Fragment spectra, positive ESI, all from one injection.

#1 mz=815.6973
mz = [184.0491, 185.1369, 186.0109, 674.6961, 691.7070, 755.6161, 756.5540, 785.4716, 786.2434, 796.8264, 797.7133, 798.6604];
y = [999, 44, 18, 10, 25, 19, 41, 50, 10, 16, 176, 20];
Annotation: Tentatively the lipid SM 42:1;O2 (C47H95N2O6P, [M+H]+). tR 1436 s.

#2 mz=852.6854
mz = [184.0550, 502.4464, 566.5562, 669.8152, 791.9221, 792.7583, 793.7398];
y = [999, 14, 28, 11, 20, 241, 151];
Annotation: Tentative composition C50H95NO7P+. A better scan would help confirm this. Much of the strong signal is not assigned to this ion. tR 1440 s.

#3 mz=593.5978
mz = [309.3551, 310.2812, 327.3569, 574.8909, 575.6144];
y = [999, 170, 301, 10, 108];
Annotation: The ion is C38H77N2O2+. A better scan would help confirm this. Much of the strong signal is not assigned to this ion. tR 1441 s.

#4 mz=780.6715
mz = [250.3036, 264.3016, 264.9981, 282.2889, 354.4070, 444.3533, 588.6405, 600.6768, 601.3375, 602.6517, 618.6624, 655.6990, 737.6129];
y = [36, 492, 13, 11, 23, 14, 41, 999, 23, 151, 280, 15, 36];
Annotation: The ion is C47H90NO7+. A better scan would help confirm this. tR 1443 s.

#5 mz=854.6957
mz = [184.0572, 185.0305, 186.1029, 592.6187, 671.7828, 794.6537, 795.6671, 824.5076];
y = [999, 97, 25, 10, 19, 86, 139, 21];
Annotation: Tentative composition C50H97NO7P+. A better scan would help confirm this. tR 1444 s.

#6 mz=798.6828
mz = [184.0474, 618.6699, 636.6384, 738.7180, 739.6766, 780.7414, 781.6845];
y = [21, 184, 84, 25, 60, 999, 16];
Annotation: The ion is C47H92NO8+. A better scan would help confirm this. Much of the strong signal is not assigned to this ion. tR 1444 s.

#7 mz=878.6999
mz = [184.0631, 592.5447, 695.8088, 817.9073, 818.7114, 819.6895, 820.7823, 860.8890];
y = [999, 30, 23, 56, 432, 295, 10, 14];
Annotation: Tentative composition C52H97NO7P+. A better scan would help confirm this. tR 1446 s.

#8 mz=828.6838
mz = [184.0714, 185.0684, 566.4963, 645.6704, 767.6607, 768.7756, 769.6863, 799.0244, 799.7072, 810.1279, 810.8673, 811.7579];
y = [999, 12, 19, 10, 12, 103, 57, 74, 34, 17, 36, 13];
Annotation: The ion is C48H95NO7P+. tR 1452 s.

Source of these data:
Sample origin: Homo sapiens
MS platform: LTQ Velos ETD
Sample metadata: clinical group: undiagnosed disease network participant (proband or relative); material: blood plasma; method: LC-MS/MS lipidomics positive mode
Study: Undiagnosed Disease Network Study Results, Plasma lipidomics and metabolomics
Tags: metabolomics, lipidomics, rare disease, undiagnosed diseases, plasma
